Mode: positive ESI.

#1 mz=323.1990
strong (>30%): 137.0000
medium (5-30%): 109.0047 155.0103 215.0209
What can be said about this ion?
[M+H]+ of C15H31O5P; best candidate, uncertain: butyl 3-dibutoxyphosphorylpropanoate, CCCCOC(=O)CCP(=O)(OCCCC)OCCCC. Likely class: Organic phosphonic acids and derivatives. RT = 6.5 min.
Assigned peaks: 109.0047 C2H6O3P+; 137.0000 C3H6O4P+ loss of C12H26O; 155.0103 C3H8O5P+ loss of C12H24
Structure candidates for C15H31O5P [M+H]+, most likely first: butyl 3-dibutoxyphosphorylpropanoate, CCCCOC(=O)CCP(=O)(OCCCC)OCCCC, p=0.70; none of these, p=0.30

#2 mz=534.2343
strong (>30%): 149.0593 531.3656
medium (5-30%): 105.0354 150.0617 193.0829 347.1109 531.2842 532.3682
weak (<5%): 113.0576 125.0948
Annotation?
C27H36NO10+; most likely C27H32O10 as [M+NH4]+. No structure assigned. Likely class: Benzene and substituted derivatives. This scan alone may not settle the call. RT = 6.5 min.
Assigned peaks: 105.0354 C7H5O+; 125.0948 C8H13O+; 149.0593 C9H9O2+; 347.1109 C18H19O7+ loss of C9H17NO3
Structure candidates for C27H32O10 [M+NH4]+, most likely first: O=C(CCCC(=O)OCCOCCOC(=O)c1ccccc1)OCCOCCOC(=O)c1ccccc1 (in silico), p=0.13; CC(CC(=O)OCCOCCOC(=O)c1ccccc1)C(=O)OCCOCCOC(=O)c1ccccc1 (in silico), p=0.03; none of these, p=0.84

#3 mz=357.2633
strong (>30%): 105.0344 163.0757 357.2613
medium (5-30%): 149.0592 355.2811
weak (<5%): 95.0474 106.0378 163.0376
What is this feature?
Ranked ion formulas (unconfirmed): C20H37O5+ (score 0.72, explains 78%). If right, neutral C20H36O5, [M+H]+. Assuming C20H37O5+: main product ions: 163.0757 C10H11O2+, 149.0592 C9H9O2+, 105.0344 C7H5O+. RT = 6.6 min

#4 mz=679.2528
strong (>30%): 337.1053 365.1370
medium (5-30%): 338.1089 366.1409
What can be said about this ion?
C38H40NaO10+; most likely C19H20O5 as [2M+Na]+. No structure assigned. This ion alone may not settle the call. RT = 6.6 min

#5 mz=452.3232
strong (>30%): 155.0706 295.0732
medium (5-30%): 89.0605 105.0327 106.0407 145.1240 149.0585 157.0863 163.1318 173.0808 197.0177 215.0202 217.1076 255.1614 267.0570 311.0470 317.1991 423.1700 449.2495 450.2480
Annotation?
[M+NH4]+ of C22H42O8; best candidate, uncertain: Bis[2-(2-butoxyethoxy)ethyl] hexandioate, CCCCOCCOCCOC(=O)CCCCC(=O)OCCOCCOCCCC. RT = 6.7 min.
Assigned peaks: 89.0605 C4H9O2+; 105.0327 C7H5O+; 145.1240 C8H17O2+; 149.0585 C9H9O2+; 155.0706 C8H11O3+; 157.0863 C8H13O3+; 163.1318 C8H19O3+; 173.0808 C8H13O4+; 217.1076 C10H17O5+
Structure candidates for C22H42O8 [M+NH4]+, most likely first: Bis[2-(2-butoxyethoxy)ethyl] hexandioate, CCCCOCCOCCOC(=O)CCCCC(=O)OCCOCCOCCCC, p=0.50; bis[2-[2-(2-methylpropoxy)ethoxy]ethyl] hexanedioate, CC(C)COCCOCCOC(=O)CCCCC(=O)OCCOCCOCC(C)C, p=0.06; bis[2-(2-butoxyethoxy)ethyl] 3-methylpentanedioate, CCCCOCCOCCOC(=O)CC(C)CC(=O)OCCOCCOCCCC, p=0.05; bis[2-(2-butoxyethoxy)ethyl] 2-methylpentanedioate, CCCCOCCOCCOC(=O)CCC(C)C(=O)OCCOCCOCCCC, p=0.03; none of these, p=0.36

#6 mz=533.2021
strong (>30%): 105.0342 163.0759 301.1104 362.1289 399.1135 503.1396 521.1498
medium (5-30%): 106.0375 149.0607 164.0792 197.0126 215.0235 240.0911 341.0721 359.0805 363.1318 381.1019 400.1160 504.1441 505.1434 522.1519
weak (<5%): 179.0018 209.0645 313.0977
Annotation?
Tentative composition C26H26FN8O4+. This spectrum alone may not be enough to confirm it. RT = 6.7 min.
Structure candidates for C26H25FN8O4 [M+H]+, most likely first: C#CCN(Cc1cc2c(=O)[nH]c(C)nc2cc1C)c1ccc(C(=O)NC(CCc2nn[nH]n2)C(=O)O)c(F)c1, p=0.50; none of these, p=0.50

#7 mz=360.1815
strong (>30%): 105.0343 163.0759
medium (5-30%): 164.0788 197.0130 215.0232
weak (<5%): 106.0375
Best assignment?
[M+NH4]+ of C20H22O5; best candidate, uncertain: Di(propylene glycol) dibenzoate, CC(COCC(C)OC(=O)c1ccccc1)OC(=O)c1ccccc1. Likely class: Benzene and substituted derivatives. RT = 6.7 min.
Assigned peaks: 105.0343 C7H5O+; 163.0759 C10H11O2+ loss of C10H15NO3
Structure candidates for C20H22O5 [M+NH4]+, most likely first: Di(propylene glycol) dibenzoate, CC(COCC(C)OC(=O)c1ccccc1)OC(=O)c1ccccc1, p=0.62; 2-(2-benzoyloxypropoxy)propyl benzoate, CC(COC(=O)c1ccccc1)OCC(C)OC(=O)c1ccccc1, p=0.14; 2-(1-benzoyloxypropan-2-yloxy)propyl benzoate, CC(COC(=O)c1ccccc1)OC(C)COC(=O)c1ccccc1, p=0.06; 3-(3-benzoyloxypropoxy)propyl benzoate, O=C(OCCCOCCCOC(=O)c1ccccc1)c1ccccc1, p=0.04; none of these, p=0.14

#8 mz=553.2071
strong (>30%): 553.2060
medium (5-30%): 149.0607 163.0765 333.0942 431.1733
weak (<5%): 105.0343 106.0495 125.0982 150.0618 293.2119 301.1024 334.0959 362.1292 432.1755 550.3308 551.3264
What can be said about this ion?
C28H34NaO10+; most likely C28H34O10 as [M+Na]+. No structure assigned. RT = 6.8 min.
Assigned peaks: 105.0343 C7H5O+; 125.0982 C8H13O+; 149.0607 C9H9O2+; 163.0765 C10H11O2+; 553.2060 precursor
Structure candidates for C28H34O10 [M+Na]+, most likely first: bis[2-(2-benzoyloxyethoxy)ethyl] hexanedioate, O=C(CCCCC(=O)OCCOCCOC(=O)c1ccccc1)OCCOCCOC(=O)c1ccccc1, p=0.07; O=C(CCC(=O)OCCOCCOC(=O)c1ccccc1)OCCCOCCCOC(=O)c1ccccc1 (in silico), p=0.04; none of these, p=0.89

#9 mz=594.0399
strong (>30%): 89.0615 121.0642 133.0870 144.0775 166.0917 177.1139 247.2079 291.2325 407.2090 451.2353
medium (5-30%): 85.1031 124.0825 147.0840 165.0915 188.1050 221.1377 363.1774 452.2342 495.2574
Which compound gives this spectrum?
Low-mass fragments fit 89.0615 C4H9O2+, 85.1031 C6H13+. RT = 6.9 min

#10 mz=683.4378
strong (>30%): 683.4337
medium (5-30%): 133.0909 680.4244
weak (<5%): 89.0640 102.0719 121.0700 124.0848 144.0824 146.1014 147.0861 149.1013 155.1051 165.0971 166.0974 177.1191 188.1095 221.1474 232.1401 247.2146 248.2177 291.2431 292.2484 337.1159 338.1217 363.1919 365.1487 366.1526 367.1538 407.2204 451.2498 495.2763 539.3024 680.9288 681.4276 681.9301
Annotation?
Tentative composition C35H64NaO11+. This scan alone may not settle the call. RT = 6.9 min

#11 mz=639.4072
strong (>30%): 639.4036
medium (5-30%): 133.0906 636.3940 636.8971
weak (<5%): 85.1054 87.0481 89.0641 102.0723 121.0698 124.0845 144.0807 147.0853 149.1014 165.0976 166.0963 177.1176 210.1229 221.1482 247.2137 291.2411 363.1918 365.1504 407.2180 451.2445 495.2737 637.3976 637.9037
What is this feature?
Tentative composition C33H60NaO10+. This scan alone may not settle the call. RT = 7.0 min

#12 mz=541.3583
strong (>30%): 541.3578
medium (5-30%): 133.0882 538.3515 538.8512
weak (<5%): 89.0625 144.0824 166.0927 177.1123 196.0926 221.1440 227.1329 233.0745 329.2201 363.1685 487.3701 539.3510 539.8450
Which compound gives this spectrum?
Tentative composition C26H53O11+. This spectrum alone may not be enough to confirm it. RT = 7.3 min

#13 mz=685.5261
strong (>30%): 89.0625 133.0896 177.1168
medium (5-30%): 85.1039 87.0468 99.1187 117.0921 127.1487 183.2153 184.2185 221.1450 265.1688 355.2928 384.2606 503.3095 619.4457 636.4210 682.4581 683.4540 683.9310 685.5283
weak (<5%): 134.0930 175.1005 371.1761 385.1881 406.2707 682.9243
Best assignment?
Low-mass fragments fit 127.1487 C9H19+, 99.1187 C7H15+. RT = 7.4 min

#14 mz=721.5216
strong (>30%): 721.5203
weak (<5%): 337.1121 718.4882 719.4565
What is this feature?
Tentative composition C40H74NaO9+. This ion alone may not settle the call. RT = 7.8 min

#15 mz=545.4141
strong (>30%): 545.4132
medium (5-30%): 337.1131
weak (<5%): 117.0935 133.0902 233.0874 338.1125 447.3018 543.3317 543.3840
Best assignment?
Tentative composition C32H58NaO5+. This ion alone may not settle the call. RT = 7.9 min

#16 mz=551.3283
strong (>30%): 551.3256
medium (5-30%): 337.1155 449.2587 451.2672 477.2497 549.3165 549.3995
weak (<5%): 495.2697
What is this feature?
C33H44FN2O4+; most likely C33H43FN2O4 as [M+H]+. No structure assigned. This scan alone may not settle the call. RT = 8.4 min.
Assigned peaks: 337.1155 C19H17N2O4+; 477.2497 C30H34FO4+ loss of C3H10N2; 495.2697 C29H36FN2O4+ loss of C4H8; 551.3256 precursor
Structure candidates for C33H43FN2O4 [M+H]+, most likely first: Cc1nc2c(cc(C3CCC(C)(C)CC3)n2C)c(-c2cc(F)c3c(c2C)CCCO3)c1C(OC(C)(C)C)C(=O)O, p=0.27; none of these, p=0.73

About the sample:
Organism or sample type: Homo sapiens
Acquired on: maXis
Preparation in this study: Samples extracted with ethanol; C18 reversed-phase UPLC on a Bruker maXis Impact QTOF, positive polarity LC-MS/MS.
Clinical group: healthy late preterm infant
Method: C18 RP-UPLC maXis Impact positive mode
Material: skin swab
